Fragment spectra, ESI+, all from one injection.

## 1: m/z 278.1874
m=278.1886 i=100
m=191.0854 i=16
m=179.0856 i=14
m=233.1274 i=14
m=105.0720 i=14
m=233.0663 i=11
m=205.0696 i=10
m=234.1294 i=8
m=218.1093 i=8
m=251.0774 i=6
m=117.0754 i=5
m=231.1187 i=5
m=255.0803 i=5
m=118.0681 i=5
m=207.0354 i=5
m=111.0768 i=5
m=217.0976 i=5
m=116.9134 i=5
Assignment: Tentative composition C20H24N+. RT = 4.1 min

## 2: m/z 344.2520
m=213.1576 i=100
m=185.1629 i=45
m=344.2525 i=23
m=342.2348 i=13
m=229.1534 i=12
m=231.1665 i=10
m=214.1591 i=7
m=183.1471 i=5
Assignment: [M+H]+ of C17H33N3O4; a weak lead is Ile-Val-Leu, CCC(C)C(N)C(=O)NC(C(=O)NC(CC(C)C)C(=O)O)C(C)C or something close to it. Confidence 0.51. RT = 2.6 min

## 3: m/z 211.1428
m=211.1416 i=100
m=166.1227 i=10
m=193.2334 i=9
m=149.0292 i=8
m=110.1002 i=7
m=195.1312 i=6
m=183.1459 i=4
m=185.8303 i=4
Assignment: The ion is C11H19N2O2+. A better scan would help confirm this. RT = 3.8 min

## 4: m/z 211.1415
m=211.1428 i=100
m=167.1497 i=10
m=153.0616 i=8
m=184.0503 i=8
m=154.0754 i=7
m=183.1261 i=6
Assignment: Tentative composition C11H19N2O2+. A better scan would help confirm this. RT = 3.8 min

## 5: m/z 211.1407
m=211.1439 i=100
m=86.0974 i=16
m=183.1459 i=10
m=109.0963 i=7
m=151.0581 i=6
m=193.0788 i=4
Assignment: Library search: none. No confident formula. Mass differences fit CO to 183.1459. Low-mass fragments fit 86.0974 C5H12N+. Often a marker: 86.0974 (leucine or isoleucine immonium); isomers are possible. RT = 3.7 min

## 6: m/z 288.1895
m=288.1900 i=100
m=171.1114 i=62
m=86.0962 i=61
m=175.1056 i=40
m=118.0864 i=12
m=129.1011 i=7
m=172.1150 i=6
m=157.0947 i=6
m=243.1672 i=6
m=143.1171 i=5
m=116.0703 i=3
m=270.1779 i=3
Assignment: Fragment formulas: 243.1672 C12H23N2O3+, 175.1056 C7H15N2O3+, 171.1114 C8H15N2O2+, 129.1011 C6H13N2O+, 118.0864 C5H12NO2+, 86.0962 C5H12N+. [M+H]+ of C13H25N3O4; a weak lead is Ile-Gly-Val, CCC(C)C(N)C(=O)NCC(=O)NC(C(=O)O)C(C)C or something close to it. Confidence 0.54. RT = 2.1 min.
Ranked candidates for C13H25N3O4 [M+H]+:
  Ile-Gly-Val, CCC(C)C(N)C(=O)NCC(=O)NC(C(=O)O)C(C)C, p=0.54
  Leu-Gly-Val, CC(C)CC(N)C(=O)NCC(=O)NC(C(=O)O)C(C)C, p=0.06
  not listed, p=0.40

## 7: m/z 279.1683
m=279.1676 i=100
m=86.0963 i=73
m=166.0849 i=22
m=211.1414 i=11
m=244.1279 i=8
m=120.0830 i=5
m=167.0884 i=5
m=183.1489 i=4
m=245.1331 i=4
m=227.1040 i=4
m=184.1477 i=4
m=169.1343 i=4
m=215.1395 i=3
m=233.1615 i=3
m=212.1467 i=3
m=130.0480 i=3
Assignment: Fragments: 166.0849 C9H12NO2+, 86.0963 C5H12N+. [M+H]+ of C15H22N2O3; a weak lead is H-Leu-Phe-OH, CC(C)CC(N)C(=O)NC(Cc1ccccc1)C(=O)O or something close to it. Confidence 0.55. RT = 2.4 min.
Ranked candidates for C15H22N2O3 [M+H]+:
  H-Leu-Phe-OH, CC(C)CC(N)C(=O)NC(Cc1ccccc1)C(=O)O, p=0.07
  H-Ile-Phe, CCC(C)C(N)C(=O)NC(Cc1ccccc1)C(=O)O, p=0.07
  not listed, p=0.86

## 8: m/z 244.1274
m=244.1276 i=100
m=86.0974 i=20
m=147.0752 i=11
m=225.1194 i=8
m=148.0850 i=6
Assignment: Tentative composition C10H18N3O4+. A better scan would help confirm this. Confidence 0.67. RT = 2.6 min

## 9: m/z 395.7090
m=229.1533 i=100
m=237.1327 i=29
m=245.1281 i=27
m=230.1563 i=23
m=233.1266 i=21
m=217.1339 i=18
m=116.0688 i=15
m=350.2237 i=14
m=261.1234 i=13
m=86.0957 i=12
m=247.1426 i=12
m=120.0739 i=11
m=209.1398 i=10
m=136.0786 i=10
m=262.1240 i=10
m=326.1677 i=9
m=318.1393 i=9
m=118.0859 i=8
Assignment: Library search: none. No confident formula. Low-mass fragments fit 118.0859 C5H12NO2+, 116.0688 C5H10NO2+, 86.0957 C5H12N+. RT = 3.4 min

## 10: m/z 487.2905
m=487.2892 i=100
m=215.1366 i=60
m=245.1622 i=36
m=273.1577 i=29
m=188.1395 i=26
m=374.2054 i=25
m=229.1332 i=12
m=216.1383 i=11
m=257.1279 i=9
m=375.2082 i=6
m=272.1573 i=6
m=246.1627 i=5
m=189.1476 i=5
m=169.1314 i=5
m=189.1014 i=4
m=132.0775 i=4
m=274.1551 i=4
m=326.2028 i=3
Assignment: Assigned ions: 215.1366 C10H19N2O3+, 188.1395 C8H18N3O2+. Ion C26H39N4O5+, likely [M+H]+ of C26H38N4O5; structure open. Confidence 0.75. RT = 3.7 min

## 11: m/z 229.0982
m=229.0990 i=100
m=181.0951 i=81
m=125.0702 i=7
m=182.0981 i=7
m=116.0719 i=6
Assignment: [M+H]+ of C10H16N2O2S; a weak lead is cyclo(methionylpropyl), CSCCC1NC(=O)C2CCCN2C1=O or something close to it. Class: Carboxylic acids and derivatives. Confidence 0.59. RT = 2.1 min.
Ranked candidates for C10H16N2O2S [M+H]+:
  cyclo(methionylpropyl), CSCCC1NC(=O)C2CCCN2C1=O, p=0.59
  not listed, p=0.41

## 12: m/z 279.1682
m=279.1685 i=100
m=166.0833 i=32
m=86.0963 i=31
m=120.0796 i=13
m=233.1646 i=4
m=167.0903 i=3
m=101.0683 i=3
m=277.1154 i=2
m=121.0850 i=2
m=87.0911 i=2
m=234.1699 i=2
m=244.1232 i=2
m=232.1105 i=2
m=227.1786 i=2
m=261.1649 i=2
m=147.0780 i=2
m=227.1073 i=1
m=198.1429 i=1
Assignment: Ion C15H23N2O3+, likely [M+H]+ of C15H22N2O3; structure open. Class: Carboxylic acids and derivatives. Confidence 0.88. RT = 2.5 min.
Ranked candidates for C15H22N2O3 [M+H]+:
  H-Leu-Phe-OH, CC(C)CC(N)C(=O)NC(Cc1ccccc1)C(=O)O, p=0.06
  H-Ile-Phe, CCC(C)C(N)C(=O)NC(Cc1ccccc1)C(=O)O, p=0.04
  2-(2-aminohexanoylamino)-3-phenylpropanoic acid, CCCCC(N)C(=O)NC(Cc1ccccc1)C(=O)O, p=0.03
  not listed, p=0.87

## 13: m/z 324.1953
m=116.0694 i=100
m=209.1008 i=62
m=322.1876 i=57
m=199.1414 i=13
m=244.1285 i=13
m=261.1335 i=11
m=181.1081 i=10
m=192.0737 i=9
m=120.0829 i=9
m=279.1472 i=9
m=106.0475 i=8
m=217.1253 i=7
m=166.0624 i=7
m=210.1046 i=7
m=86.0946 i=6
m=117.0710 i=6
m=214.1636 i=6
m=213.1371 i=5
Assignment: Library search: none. No confident formula. Low-mass fragments fit 116.0694 C5H10NO2+, 86.0946 C5H12N+. RT = 2.8 min

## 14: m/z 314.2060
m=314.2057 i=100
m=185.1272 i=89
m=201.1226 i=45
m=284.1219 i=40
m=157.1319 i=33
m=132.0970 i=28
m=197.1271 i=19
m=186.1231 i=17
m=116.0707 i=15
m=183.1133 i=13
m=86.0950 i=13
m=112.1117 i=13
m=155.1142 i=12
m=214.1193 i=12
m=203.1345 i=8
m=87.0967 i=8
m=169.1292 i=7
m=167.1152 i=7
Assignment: The ion is C15H28N3O4+. A better scan would help confirm this. Confidence 0.97. RT = 2.5 min

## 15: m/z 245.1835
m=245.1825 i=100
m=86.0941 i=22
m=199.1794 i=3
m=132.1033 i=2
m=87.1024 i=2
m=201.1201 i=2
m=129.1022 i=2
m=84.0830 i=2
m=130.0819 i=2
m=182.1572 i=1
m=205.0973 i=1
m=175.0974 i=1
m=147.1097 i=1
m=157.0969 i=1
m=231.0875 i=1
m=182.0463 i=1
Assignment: Ion C12H25N2O3+, likely [M+H]+ of C12H24N2O3; structure open. RT = 1.9 min

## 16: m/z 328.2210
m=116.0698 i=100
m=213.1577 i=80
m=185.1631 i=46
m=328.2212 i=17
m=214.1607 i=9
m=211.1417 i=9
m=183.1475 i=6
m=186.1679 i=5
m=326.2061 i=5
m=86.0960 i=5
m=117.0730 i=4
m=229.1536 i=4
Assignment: [M+H]+ of C16H29N3O4; a weak lead is Ile-Val-Pro, CCC(C)C(N)C(=O)NC(C(=O)N1CCCC1C(=O)O)C(C)C or something close to it. Confidence 0.52. RT = 2.1 min.
Ranked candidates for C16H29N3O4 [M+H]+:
  Val-Leu-Pro, CC(C)CC(NC(=O)C(N)C(C)C)C(=O)N1CCCC1C(=O)O, p=0.29
  Val-Ile-Pro, CCC(C)C(NC(=O)C(N)C(C)C)C(=O)N1CCCC1C(=O)O, p=0.14
  Ile-Val-Pro, CCC(C)C(N)C(=O)NC(C(=O)N1CCCC1C(=O)O)C(C)C, p=0.06
  Leu-Val-Pro, CC(C)CC(N)C(=O)NC(C(=O)N1CCCC1C(=O)O)C(C)C, p=0.05
  not listed, p=0.46

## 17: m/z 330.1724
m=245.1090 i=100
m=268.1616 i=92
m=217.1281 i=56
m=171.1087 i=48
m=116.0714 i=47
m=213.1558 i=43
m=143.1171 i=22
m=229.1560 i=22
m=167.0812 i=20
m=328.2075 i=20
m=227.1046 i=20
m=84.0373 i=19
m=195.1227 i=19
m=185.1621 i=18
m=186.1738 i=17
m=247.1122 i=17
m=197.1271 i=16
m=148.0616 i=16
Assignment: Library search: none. No confident formula. Low-mass fragments fit 116.0714 C5H10NO2+. RT = 2.8 min

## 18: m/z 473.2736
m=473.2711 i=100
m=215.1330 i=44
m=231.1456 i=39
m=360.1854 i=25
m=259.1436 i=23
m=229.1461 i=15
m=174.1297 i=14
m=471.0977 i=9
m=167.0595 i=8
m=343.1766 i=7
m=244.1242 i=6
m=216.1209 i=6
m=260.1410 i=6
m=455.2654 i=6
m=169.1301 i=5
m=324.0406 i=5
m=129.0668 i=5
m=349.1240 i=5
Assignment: Tentative composition C25H37N4O5+. A better scan would help confirm this. Confidence 0.76. RT = 3.7 min

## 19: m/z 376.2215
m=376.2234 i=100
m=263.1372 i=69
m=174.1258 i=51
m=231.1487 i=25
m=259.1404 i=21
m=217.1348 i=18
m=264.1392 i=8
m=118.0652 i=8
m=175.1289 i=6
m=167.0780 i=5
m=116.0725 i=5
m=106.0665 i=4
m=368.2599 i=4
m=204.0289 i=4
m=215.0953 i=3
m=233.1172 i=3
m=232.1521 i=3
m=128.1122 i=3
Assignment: Tentative composition C20H30N3O4+. Class: Carboxylic acids and derivatives. Confidence 0.88. RT = 3.8 min

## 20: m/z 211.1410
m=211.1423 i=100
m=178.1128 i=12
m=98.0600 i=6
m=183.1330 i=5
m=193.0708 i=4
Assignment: Tentative composition C11H19N2O2+. A better scan would help confirm this. RT = 4.0 min

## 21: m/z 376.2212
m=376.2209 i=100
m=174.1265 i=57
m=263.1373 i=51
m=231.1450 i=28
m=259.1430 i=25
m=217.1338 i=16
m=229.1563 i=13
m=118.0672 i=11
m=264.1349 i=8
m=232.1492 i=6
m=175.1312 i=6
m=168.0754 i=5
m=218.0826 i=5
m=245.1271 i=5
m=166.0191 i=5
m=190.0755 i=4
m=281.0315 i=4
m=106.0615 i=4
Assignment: Tentative composition C20H30N3O4+. Class: Carboxylic acids and derivatives. A better scan would help confirm this. Confidence 0.86. RT = 3.6 min

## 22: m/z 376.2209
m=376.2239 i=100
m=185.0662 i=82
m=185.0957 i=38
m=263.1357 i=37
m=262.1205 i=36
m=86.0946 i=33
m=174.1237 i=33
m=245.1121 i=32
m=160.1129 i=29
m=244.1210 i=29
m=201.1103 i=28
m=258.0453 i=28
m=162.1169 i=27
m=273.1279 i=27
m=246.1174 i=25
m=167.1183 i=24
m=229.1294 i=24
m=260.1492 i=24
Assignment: Tentative composition C20H30N3O4+. Class: Carboxylic acids and derivatives. A better scan would help confirm this. Confidence 0.86. RT = 3.8 min

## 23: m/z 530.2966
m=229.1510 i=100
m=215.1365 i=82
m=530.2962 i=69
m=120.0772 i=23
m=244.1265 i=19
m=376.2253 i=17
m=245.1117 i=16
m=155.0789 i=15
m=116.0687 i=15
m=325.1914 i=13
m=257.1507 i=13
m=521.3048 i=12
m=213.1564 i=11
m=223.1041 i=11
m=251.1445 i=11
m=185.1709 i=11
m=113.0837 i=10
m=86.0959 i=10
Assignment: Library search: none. No confident formula. Low-mass fragments fit 116.0687 C5H10NO2+, 86.0959 C5H12N+. RT = 3.7 min

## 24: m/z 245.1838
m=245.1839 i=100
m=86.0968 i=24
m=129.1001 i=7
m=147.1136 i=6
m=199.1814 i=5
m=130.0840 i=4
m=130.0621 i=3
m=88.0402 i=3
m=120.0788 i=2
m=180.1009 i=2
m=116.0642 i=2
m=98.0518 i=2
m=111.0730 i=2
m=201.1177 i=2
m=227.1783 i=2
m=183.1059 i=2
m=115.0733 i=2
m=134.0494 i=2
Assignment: Ion C12H25N2O3+, likely [M+H]+ of C12H24N2O3; structure open. Class: Carboxylic acids and derivatives. Confidence 0.73. RT = 1.8 min.
Ranked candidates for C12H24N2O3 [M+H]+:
  Leucylleucine, CC(C)CC(N)C(=O)NC(CC(C)C)C(=O)O, p=0.10
  H-Leu-Ile-OH, CCC(C)C(NC(=O)C(N)CC(C)C)C(=O)O, p=0.04
  not listed, p=0.86

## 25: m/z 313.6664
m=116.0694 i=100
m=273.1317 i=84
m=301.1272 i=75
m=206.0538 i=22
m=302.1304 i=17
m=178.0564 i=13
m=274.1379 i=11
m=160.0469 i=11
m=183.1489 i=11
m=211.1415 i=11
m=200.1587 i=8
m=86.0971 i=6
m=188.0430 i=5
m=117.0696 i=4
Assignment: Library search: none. No confident formula. Low-mass fragments fit 86.0971 C5H12N+. RT = 4.1 min

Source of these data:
Source: Staphylococcus hominis
Mass spectrometer: maXis
Study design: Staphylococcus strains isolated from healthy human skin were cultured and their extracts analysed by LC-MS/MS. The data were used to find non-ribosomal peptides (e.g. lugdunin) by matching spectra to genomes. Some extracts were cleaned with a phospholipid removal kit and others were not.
Medium: Tryptic Soy Broth
Setting: healthy human skin isolate
Material: bacterial culture supernatant extract
Extract: methanol
Data set: Staphylococcus healthy skin isolates
